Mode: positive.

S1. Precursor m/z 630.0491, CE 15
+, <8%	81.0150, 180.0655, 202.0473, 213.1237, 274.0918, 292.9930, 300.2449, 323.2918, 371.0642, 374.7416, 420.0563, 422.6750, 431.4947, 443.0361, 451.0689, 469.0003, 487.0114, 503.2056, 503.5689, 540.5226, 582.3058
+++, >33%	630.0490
Likely inorganic or metal-containing ion. A better scan would help confirm this.

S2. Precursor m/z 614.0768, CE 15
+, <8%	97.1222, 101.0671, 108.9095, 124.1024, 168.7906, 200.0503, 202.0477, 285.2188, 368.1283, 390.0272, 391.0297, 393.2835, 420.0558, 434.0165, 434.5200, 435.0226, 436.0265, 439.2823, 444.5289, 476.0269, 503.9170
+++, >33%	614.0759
Likely inorganic or metal-containing ion. A better scan would help confirm this.

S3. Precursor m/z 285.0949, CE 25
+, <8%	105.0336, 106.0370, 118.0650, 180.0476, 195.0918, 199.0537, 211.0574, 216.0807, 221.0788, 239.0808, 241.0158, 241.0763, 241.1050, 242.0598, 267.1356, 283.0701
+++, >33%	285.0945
Neutral losses: CO2 to 241.1050, CH2O2 + H2O to 221.0788. By mass alone: 118.0650 C8H8N+.

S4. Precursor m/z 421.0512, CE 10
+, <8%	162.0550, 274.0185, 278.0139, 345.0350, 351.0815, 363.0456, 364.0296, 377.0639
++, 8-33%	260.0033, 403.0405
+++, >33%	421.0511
Candidate ion formulas, none certain: C17H18BrN4O4+ (score 0.57, explains 89%). The first would be C17H17BrN4O4 as [M+H]+. Assuming C17H18BrN4O4+: fragment formulas: 403.0405 C17H16BrN4O3+, 364.0296 C15H15BrN3O3+, 363.0456 C15H16BrN4O2+, 345.0350 C15H14BrN4O+, 278.0139 C8H13BrN3O3+, 260.0033 C8H11BrN3O2+, 162.0550 C9H8NO2+. Neutral losses: H2O to 403.0405.

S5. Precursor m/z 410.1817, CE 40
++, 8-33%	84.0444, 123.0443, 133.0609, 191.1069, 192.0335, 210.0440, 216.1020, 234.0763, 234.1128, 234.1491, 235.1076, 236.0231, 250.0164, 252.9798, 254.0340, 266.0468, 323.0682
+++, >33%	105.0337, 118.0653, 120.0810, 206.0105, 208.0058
Best ion formula, uncertain: C20H28NO8+. Another ion of the same compound would help confirm this.
Peak assignments: 84.0444 C4H6NO+; 105.0337 C7H5O+; 118.0653 C8H8N+; 120.0810 C8H10N+; 123.0443 C7H7O2+; 191.1069 C12H15O2+; 216.1020 C13H14NO2+ (loss of C7H14O6); 234.0763 C12H12NO4+ (loss of C8H16O4); 234.1128 C13H16NO3+ (loss of C7H12O5); 234.1491 C14H20NO2+ (loss of C6H8O6)

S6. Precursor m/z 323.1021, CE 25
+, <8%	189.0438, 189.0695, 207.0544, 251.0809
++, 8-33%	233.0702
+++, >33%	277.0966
Likely metal adduct ion.

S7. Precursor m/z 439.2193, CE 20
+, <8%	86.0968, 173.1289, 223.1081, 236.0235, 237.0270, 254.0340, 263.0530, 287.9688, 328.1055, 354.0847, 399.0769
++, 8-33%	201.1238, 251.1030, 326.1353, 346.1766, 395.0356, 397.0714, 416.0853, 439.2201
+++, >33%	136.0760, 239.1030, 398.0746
C20H31N4O7+; most likely C20H30N4O7 as [M+H]+. No structure assigned.
Peak assignments: 86.0968 C5H12N+; 136.0760 C8H10NO+; 173.1289 C8H17N2O2+; 201.1238 C9H17N2O3+; 223.1081 C11H15N2O3+; 239.1030 C11H15N2O4+; 251.1030 C12H15N2O4+ (loss of C8H16N2O3); 326.1353 C14H20N3O6+ (loss of C6H11NO); 346.1766 C18H24N3O4+ (loss of C2H7NO3); 439.2201 C20H31N4O7+ (precursor)

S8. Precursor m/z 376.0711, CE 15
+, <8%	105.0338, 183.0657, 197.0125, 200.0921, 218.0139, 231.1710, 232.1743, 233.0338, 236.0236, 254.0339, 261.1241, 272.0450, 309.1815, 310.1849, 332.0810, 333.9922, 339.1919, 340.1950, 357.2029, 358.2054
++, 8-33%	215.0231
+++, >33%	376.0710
Candidate ion formulas, none certain: C14H20NO7P2+ (score 0.30, explains 58%).

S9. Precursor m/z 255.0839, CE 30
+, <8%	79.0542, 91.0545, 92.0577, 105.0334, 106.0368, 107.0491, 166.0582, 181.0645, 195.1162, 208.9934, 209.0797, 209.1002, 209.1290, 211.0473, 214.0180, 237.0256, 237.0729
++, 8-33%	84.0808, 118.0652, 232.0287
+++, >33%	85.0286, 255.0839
By mass alone: 118.0652 C8H8N+, 105.0334 C7H5O+, 91.0545 C7H7+, 85.0286 C4H5O2+, 84.0808 C5H10N+, 79.0542 C6H7+.

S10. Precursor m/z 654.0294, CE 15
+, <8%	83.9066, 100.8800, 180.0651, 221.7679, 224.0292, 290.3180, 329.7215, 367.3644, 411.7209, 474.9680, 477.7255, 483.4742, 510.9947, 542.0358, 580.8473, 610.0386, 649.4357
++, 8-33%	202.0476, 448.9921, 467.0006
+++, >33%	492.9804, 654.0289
Likely inorganic or metal-containing ion. A better scan would help confirm this.

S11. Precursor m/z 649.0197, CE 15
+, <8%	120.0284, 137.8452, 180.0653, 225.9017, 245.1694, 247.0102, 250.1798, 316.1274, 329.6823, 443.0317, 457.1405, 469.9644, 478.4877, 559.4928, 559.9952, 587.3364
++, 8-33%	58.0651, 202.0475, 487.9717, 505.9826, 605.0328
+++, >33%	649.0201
Likely inorganic or metal-containing ion. A better scan would help confirm this.

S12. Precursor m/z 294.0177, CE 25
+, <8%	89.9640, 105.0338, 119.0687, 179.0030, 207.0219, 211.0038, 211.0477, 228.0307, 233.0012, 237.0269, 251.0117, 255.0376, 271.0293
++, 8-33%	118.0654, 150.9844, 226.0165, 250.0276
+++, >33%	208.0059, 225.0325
Neutral losses: CO2 to 250.0276. By mass alone: 118.0654 C8H8N+.

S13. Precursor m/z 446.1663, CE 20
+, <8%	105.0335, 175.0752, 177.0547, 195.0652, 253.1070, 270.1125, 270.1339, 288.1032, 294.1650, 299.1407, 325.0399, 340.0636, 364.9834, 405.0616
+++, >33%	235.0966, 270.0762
C19H28NO11+; most likely C19H24O11 as [M+NH4]+. No structure assigned. Another ion of the same compound would help confirm this.
Peak assignments: 105.0335 C7H5O+; 177.0547 C10H9O3+; 195.0652 C10H11O4+; 235.0966 C13H15O4+

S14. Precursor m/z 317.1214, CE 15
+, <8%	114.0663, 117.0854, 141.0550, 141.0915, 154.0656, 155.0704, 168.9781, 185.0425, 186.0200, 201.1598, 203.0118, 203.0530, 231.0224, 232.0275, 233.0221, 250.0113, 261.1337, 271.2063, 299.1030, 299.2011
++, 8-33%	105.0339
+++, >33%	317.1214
By mass alone: 155.0704 C8H11O3+, 141.0915 C8H13O2+, 141.0550 C7H9O3+, 114.0663 C4H8N3O+.

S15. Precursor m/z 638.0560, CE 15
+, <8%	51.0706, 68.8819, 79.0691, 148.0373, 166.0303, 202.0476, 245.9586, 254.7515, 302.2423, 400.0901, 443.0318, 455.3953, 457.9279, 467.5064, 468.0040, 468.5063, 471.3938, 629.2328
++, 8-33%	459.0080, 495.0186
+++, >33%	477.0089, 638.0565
Likely inorganic or metal-containing ion. A better scan would help confirm this.

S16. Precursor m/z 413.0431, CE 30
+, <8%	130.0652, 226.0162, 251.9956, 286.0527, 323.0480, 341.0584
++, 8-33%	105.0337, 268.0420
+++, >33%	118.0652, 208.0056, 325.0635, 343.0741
Reads as iron adduct ion (FeC18H17N2O6+).

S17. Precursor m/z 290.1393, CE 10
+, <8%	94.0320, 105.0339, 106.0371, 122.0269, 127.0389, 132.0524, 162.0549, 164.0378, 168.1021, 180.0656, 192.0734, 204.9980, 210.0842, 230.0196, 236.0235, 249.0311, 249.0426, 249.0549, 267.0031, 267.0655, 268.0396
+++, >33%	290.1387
By mass alone: 168.1021 C9H14NO2+, 127.0389 C6H7O3+.

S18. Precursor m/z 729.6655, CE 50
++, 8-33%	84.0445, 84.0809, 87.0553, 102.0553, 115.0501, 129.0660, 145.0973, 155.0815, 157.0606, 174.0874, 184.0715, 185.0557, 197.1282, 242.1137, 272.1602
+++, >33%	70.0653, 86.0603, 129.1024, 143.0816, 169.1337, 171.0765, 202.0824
By mass alone: 174.0874 C6H12N3O3+, 171.0765 C7H11N2O3+, 169.1337 C9H17N2O+, 157.0606 C6H9N2O3+, 155.0815 C7H11N2O2+, 145.0973 C6H13N2O2+, 143.0816 C6H11N2O2+, 129.1024 C6H13N2O+, 129.0660 C5H9N2O2+, 115.0501 C4H7N2O2+, 102.0553 C4H8NO2+, 87.0553 C3H7N2O+, 86.0603 C4H8NO+, 84.0809 C5H10N+, 84.0445 C4H6NO+, 70.0653 C4H8N+.

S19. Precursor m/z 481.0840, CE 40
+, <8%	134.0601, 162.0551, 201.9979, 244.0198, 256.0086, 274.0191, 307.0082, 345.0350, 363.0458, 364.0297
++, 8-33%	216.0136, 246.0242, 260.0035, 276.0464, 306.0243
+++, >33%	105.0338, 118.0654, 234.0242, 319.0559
Candidate ion formulas, none certain: C18H17N4O12+ (score 0.08, explains 97%). By mass alone: 118.0654 C8H8N+.

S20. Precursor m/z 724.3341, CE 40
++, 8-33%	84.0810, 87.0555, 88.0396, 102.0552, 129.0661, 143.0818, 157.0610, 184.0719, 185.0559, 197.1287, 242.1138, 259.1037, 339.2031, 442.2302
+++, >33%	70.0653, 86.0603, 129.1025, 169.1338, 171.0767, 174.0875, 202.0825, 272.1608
By mass alone: 174.0875 C6H12N3O3+, 171.0767 C7H11N2O3+, 169.1338 C9H17N2O+, 157.0610 C6H9N2O3+, 143.0818 C6H11N2O2+, 129.1025 C6H13N2O+, 129.0661 C5H9N2O2+, 102.0552 C4H8NO2+, 88.0396 C3H6NO2+, 87.0555 C3H7N2O+, 86.0603 C4H8NO+, 84.0810 C5H10N+, 70.0653 C4H8N+.

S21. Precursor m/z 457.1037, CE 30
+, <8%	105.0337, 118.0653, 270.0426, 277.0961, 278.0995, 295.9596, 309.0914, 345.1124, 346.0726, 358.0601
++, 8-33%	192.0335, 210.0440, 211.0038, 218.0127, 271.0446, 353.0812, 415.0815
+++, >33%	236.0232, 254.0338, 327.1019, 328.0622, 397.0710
Neutral losses: C5H7NO3 to 328.0622. By mass alone: 118.0653 C8H8N+.

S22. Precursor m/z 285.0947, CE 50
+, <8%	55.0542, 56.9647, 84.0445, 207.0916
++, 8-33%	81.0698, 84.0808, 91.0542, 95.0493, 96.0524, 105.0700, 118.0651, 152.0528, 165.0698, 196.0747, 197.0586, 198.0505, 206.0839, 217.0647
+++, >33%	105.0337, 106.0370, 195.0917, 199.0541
By mass alone: 118.0651 C8H8N+, 105.0700 C8H9+, 95.0493 C6H7O+, 91.0542 C7H7+, 84.0808 C5H10N+, 84.0445 C4H6NO+, 81.0698 C6H9+, 55.0542 C4H7+.

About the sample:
Organism listed for the study: Homo sapiens
Dataset: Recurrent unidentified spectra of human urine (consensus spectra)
